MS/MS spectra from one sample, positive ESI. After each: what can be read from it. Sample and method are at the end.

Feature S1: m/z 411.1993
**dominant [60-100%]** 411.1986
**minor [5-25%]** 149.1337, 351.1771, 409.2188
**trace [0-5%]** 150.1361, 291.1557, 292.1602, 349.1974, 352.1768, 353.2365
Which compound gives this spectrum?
Ion formula probably C19H32NaO8+. This scan alone may not settle the call. Retention time: 5.2 min.

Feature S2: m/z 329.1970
**dominant [60-100%]** 149.1331 [C11H17+ (loss of C6H12O6)]
**minor [5-25%]** 79.0551 [C6H7+], 93.0704 [C7H9+], 107.0831, 121.1006 [C9H13+], 150.1349
**trace [0-5%]** 83.0868, 209.1569, 269.1735, 327.2147
Which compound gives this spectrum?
Ion C17H29O6+, likely [M+H]+ of C17H28O6; structure open. This scan alone may not settle the call. Estimated probability 0.88. Retention time: 5.2 min.

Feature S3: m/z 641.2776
**dominant [60-100%]** 641.2773 [C29H46NaO14+ (precursor)]
**major [25-60%]** 639.2996
**minor [5-25%]** 199.1472 [C15H19+], 200.1496, 259.1702 [C17H23O2+], 519.2595 [C28H39O9+ (loss of CH7NaO5)], 521.2321 [C25H38NaO10+ (loss of C4H8O4)], 579.2836, 581.2605 [C29H41O12+ (loss of H5NaO2)], 582.2637
What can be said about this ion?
Ion formula probably C29H46NaO14+. This scan alone may not settle the call. Estimated probability 0.75. Retention time: 5.2 min.

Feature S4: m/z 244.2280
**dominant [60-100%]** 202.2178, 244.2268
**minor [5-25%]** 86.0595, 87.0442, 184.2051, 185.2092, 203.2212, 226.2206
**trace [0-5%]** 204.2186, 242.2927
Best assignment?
Ion formula C14H30NO2+; adduct and structure open. This scan alone may not settle the call. Retention time: 5.2 min.

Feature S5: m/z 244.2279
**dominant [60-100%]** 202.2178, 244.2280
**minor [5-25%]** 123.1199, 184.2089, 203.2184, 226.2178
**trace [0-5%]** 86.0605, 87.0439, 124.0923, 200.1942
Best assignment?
Ion formula C14H30NO2+; adduct and structure open. This scan alone may not settle the call. Retention time: 5.2 min.

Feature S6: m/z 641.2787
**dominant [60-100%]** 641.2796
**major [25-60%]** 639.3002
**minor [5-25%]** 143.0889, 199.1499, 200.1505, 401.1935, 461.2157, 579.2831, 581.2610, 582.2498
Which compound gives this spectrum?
Ion formula probably C29H46NaO14+. This scan alone may not settle the call. Retention time: 5.2 min.

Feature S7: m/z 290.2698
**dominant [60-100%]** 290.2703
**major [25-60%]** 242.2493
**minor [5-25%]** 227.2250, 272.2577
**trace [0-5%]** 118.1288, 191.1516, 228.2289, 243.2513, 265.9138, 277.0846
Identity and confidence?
Ion formula C16H36NO3+; adduct and structure open. This scan alone may not settle the call. Retention time: 5.2 min.

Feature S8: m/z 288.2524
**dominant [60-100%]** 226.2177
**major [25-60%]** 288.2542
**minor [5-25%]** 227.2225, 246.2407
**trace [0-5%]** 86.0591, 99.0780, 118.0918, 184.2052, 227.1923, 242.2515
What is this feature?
Ion formula C16H34NO3+; adduct and structure open. This scan alone may not settle the call. Retention time: 5.2 min.

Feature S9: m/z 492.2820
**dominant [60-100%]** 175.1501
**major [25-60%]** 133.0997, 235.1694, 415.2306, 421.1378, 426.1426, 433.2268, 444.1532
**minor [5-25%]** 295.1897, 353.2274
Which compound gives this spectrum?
Ion formula probably C23H42NO10+. This scan alone may not settle the call. Much of the strong signal is not assigned to this ion. Retention time: 5.2 min.

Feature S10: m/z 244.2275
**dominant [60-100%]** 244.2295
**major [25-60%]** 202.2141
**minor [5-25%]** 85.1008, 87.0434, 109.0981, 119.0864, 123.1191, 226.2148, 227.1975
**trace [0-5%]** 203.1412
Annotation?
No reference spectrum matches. Formula: undetermined. Small ions: 87.0434 C4H7O2+, 85.1008 C6H13+. Retention time: 5.3 min.

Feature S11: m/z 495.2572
**dominant [60-100%]** 495.2555 [C24H40NaO9+ (precursor)]
**major [25-60%]** 175.1480 [C13H19+], 437.2124 [C21H34NaO8+ (loss of C3H6O)]
**minor [5-25%]** 119.0851 [C9H11+], 235.1714, 317.1728 [C17H26NaO4+ (loss of C7H14O5)], 377.1930, 435.2353 [C22H36NaO7+ (loss of C2H4O2)], 436.2354, 493.2436
Identity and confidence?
Ion formula probably C24H40NaO9+. This scan alone may not settle the call. Estimated probability 0.78. Retention time: 5.3 min.

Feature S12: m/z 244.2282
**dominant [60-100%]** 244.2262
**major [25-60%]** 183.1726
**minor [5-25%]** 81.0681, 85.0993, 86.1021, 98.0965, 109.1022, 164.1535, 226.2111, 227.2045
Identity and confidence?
Ion formula probably C14H30NO2+. Retention time: 5.3 min.

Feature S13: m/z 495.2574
**dominant [60-100%]** 495.2548 [C24H40NaO9+ (precursor)]
**minor [5-25%]** 119.0842, 145.1031, 175.1488 [C13H19+], 235.1703 [C15H23O2+], 355.2121 [C19H31O6+ (loss of C5H9NaO3)], 377.1919 [C19H30NaO6+ (loss of C5H10O3)], 435.2357, 437.2139, 493.2462
Which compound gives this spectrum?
Ion formula probably C24H40NaO9+. This scan alone may not settle the call. Estimated probability 0.77. Retention time: 5.3 min.

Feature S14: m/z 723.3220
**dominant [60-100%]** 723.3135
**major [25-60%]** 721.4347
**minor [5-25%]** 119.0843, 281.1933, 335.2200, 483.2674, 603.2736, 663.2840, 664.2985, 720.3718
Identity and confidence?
Ion formula probably C34H52NaO15+. This scan alone may not settle the call. Retention time: 5.3 min.

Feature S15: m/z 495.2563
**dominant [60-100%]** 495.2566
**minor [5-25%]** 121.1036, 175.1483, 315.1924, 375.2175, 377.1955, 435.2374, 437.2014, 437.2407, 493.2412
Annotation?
Ion formula probably C24H40NaO9+. Retention time: 5.3 min.

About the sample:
Organism: Homo sapiens
Instrument: maXis impact HD
Study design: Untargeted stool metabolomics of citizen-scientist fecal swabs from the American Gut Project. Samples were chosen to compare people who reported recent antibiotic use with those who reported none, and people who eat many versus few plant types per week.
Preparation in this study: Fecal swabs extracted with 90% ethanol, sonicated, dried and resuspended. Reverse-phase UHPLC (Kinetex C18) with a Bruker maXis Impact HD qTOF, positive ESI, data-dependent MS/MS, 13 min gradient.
Extract: 90% ethanol-water
Method: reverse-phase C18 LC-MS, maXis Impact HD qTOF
Material: stool (fecal swab)
Data set: American Gut Phase 1 - Metabolomics
Tags: human, stool, fecal, metabolome
